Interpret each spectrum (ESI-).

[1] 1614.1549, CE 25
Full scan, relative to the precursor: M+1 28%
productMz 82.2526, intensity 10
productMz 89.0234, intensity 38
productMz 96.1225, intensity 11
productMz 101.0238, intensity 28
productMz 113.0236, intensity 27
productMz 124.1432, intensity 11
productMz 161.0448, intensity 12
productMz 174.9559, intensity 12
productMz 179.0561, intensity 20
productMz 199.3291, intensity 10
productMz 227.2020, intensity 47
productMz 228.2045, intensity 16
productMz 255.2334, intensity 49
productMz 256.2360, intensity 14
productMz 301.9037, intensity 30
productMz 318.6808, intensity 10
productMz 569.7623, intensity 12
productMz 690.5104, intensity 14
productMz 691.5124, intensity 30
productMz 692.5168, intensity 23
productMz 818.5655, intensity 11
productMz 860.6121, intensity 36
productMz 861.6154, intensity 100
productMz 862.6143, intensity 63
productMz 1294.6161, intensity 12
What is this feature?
Composition C92H163N2O16P2-; not identified further. This ion alone may not settle the call. Some main peaks are unassigned, so the spectrum may be mixed. Retention 555 s.

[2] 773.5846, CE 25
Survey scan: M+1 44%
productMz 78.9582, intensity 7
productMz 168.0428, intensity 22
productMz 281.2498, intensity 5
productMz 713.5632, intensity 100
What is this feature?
C42H82N2O8P-; most likely C41H81N2O6P as [M+HCOO]-. No structure assigned. (p = 0.95). Retention 561 s.
Assigned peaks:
- m/z 168.0428 C4H11NO4P-
- m/z 281.2498 C18H33O2-
- m/z 713.5632 C40H78N2O6P- loss of C2H4O2

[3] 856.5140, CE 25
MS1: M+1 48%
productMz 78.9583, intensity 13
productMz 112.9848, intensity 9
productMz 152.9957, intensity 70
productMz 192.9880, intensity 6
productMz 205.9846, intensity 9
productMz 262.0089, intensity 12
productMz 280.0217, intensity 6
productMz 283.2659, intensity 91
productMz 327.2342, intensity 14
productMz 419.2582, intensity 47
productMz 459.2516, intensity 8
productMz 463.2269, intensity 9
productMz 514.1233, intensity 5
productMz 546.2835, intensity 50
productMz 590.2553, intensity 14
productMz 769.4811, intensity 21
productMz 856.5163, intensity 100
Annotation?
Best ion formula, uncertain: C48H75NO10P-. Class: Glycerophospholipids. (p = 0.51). Retention 556 s.
Assigned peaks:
- m/z 152.9957 C3H6O5P-
- m/z 283.2659 C18H35O2-
- m/z 327.2342 C22H31O2-
- m/z 419.2582 C21H40O6P-
- m/z 463.2269 C25H36O6P-
- m/z 590.2553 C30H41NO9P-
- m/z 856.5163 precursor

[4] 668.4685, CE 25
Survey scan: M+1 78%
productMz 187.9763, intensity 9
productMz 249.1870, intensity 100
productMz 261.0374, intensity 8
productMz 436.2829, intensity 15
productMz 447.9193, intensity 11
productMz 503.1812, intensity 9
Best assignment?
Likely the lipid PE O-32:4 (C37H68NO7P, [M-H]-). (p = 0.74). Retention 555 s.
Assigned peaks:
- m/z 187.9763 C5H3NO5P-
- m/z 249.1870 C16H25O2-

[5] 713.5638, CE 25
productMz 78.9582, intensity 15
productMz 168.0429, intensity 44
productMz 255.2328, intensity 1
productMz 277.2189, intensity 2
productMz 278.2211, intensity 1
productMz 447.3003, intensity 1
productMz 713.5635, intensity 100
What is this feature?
Best ion formula, uncertain: C40H78N2O6P-. This ion alone may not settle the call. (p = 0.69). Retention 561 s.
Assigned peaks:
- m/z 168.0429 C4H11NO4P-
- m/z 713.5635 precursor

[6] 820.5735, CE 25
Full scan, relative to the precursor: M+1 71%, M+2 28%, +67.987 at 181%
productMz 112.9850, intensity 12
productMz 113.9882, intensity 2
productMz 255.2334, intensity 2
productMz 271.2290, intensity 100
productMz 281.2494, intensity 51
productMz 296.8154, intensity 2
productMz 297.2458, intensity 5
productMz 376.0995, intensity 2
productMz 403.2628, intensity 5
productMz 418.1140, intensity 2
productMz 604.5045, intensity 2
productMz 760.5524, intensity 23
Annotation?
Tentatively the lipid PC 34:1;O (C42H82NO9P, [M+HCOO]-). (p = 0.95). Retention 555 s.
Assigned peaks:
- m/z 271.2290 C16H31O3-
- m/z 281.2494 C18H33O2-
- m/z 403.2628 C21H40O5P-
- m/z 760.5524 C41H79NO9P- loss of C2H4O2

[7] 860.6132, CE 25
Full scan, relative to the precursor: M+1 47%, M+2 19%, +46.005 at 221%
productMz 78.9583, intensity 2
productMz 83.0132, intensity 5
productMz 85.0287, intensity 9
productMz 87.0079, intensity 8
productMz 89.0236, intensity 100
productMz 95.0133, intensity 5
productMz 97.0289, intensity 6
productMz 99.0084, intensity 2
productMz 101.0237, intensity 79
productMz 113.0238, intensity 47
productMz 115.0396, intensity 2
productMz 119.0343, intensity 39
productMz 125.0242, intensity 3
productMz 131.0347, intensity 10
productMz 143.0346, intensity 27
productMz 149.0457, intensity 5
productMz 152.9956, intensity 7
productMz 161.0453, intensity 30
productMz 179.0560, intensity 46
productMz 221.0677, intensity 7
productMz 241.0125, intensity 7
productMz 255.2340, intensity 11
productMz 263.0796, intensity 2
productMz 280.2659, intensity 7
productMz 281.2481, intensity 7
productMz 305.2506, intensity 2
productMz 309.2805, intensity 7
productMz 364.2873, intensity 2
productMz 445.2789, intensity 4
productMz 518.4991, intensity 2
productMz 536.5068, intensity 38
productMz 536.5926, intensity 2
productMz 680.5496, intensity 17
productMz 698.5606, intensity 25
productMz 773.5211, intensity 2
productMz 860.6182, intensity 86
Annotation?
Best ion formula, uncertain: C46H86NO13-. Retention 554 s.

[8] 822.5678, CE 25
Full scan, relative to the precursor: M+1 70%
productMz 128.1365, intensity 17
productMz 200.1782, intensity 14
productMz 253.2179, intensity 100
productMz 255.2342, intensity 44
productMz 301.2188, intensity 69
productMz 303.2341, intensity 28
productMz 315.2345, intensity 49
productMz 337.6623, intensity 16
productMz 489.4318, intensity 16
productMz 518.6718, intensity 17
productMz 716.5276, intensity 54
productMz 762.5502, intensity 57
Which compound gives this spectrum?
Best ion formula, uncertain: C46H81NO9P-. Retention 573 s.
Assigned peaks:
- m/z 253.2179 C16H29O2-
- m/z 255.2342 C16H31O2-
- m/z 301.2188 C20H29O2-
- m/z 303.2341 C20H31O2-
- m/z 315.2345 C21H31O2-
- m/z 489.4318 C32H57O3-

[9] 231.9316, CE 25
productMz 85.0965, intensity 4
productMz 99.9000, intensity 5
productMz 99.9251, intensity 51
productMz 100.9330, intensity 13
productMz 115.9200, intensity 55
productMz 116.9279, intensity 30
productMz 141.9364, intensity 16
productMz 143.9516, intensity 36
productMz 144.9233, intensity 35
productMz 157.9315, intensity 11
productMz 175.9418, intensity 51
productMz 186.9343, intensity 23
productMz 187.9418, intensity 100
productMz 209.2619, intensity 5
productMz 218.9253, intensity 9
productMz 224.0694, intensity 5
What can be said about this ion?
Reads as inorganic or metal-containing ion. (p = 0.80). Retention 557 s.

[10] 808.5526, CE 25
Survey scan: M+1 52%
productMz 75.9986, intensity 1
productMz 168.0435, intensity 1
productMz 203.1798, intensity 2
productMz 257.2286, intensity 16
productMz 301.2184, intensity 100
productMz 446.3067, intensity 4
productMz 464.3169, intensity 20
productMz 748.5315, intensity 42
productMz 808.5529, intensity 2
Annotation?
Tentatively the lipid PC O-36:6 (C44H78NO7P, [M+HCOO]-). (p = 0.53). Retention 551 s.
Assigned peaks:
- m/z 257.2286 C19H29-
- m/z 301.2184 C20H29O2-
- m/z 446.3067 C23H45NO5P-
- m/z 464.3169 C23H47NO6P-
- m/z 748.5315 C43H75NO7P- loss of C2H4O2
- m/z 808.5529 precursor

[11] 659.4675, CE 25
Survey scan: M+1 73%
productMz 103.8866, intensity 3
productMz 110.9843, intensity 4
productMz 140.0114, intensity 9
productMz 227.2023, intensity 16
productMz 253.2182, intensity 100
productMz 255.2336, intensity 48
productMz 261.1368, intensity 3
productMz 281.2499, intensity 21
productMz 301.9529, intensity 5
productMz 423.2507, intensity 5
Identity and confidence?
C36H68O8P-; most likely C36H69O8P as [M-H]-. No structure assigned. (p = 0.96). Retention 553 s.
Ranked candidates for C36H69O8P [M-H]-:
- CCCCC=CCCCCCCCCCC(=O)OC(COC(=O)CCCCCCCCCCCCCCC)COP(=O)(O)OC (29%)
- something else (71%)
Assigned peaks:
- m/z 227.2023 C14H27O2-
- m/z 253.2182 C16H29O2-
- m/z 255.2336 C16H31O2-
- m/z 281.2499 C18H33O2-

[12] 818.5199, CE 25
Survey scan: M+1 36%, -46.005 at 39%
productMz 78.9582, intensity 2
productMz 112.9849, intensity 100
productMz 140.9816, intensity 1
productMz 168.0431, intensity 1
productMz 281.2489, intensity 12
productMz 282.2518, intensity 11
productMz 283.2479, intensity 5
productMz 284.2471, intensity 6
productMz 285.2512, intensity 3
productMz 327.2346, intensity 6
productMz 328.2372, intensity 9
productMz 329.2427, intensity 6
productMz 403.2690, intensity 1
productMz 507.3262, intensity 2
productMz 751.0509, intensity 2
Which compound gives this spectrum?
Composition C40H78NNaO12P-; not identified further. This ion alone may not settle the call. Retention 554 s.

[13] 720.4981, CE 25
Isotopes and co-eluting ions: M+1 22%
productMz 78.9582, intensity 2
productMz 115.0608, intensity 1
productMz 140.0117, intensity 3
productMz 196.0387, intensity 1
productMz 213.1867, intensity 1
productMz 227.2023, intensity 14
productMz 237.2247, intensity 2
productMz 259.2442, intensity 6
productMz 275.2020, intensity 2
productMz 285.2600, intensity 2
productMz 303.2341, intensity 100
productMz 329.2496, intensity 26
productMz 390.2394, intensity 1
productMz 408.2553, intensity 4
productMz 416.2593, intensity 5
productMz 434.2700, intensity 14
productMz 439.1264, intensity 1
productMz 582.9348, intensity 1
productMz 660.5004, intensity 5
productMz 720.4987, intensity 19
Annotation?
Tentatively the lipid PE O-36:6 (C41H72NO7P, [M-H]-). (p = 0.59). Retention 552 s.
Assigned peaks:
- m/z 227.2023 C14H27O2-
- m/z 259.2442 C19H31-
- m/z 303.2341 C20H31O2-
- m/z 329.2496 C22H33O2-
- m/z 416.2593 C21H39NO5P-
- m/z 434.2700 C21H41NO6P-
- m/z 720.4987 precursor

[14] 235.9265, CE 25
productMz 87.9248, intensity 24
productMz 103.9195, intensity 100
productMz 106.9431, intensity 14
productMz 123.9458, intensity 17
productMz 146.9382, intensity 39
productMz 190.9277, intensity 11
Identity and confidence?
Reads as inorganic or metal-containing ion. (p = 0.80). Retention 550 s.

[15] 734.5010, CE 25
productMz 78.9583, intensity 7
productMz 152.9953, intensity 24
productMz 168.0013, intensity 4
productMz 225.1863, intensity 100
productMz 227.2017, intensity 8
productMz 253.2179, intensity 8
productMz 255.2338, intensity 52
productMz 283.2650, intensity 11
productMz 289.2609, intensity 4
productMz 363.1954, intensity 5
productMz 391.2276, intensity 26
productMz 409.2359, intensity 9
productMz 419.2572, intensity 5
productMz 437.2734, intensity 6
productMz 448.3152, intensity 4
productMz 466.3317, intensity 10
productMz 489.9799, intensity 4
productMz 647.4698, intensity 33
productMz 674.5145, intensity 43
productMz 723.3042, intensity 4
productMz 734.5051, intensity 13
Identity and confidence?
Tentatively the lipid PS 32:0 (C38H74NO10P, [M-H]-). (p = 0.69) The spectrum may be mixed. Retention 558 s.
Assigned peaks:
- m/z 225.1863 C14H25O2-
- m/z 227.2017 C14H27O2-
- m/z 253.2179 C16H29O2-
- m/z 255.2338 C16H31O2-
- m/z 283.2650 C18H35O2-
- m/z 363.1954 C17H32O6P-
- m/z 391.2276 C19H36O6P-
- m/z 419.2572 C21H40O6P-
- m/z 466.3317 C23H49NO6P-
- m/z 734.5051 precursor

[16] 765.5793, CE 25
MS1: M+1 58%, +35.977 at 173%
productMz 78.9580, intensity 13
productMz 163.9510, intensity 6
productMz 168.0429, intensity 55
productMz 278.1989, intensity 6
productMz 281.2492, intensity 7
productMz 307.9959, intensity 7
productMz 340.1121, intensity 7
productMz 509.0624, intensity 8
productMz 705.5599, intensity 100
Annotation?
Best ion formula, uncertain: C40H82N2O9P-. Retention 557 s.

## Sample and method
Sample origin: Homo sapiens
Instrument: ABI Sciex 6600 TripleTOF
Run details: strain: PLC/PRF/5 (PLC) hepatocellular carcinoma cell line; material: Cultured cells; genotype: circLARP2 knockout; chromatography: HILIC; ACQUITY UPLC BEH Amide (100 x 2.1mm,1.7um)
Data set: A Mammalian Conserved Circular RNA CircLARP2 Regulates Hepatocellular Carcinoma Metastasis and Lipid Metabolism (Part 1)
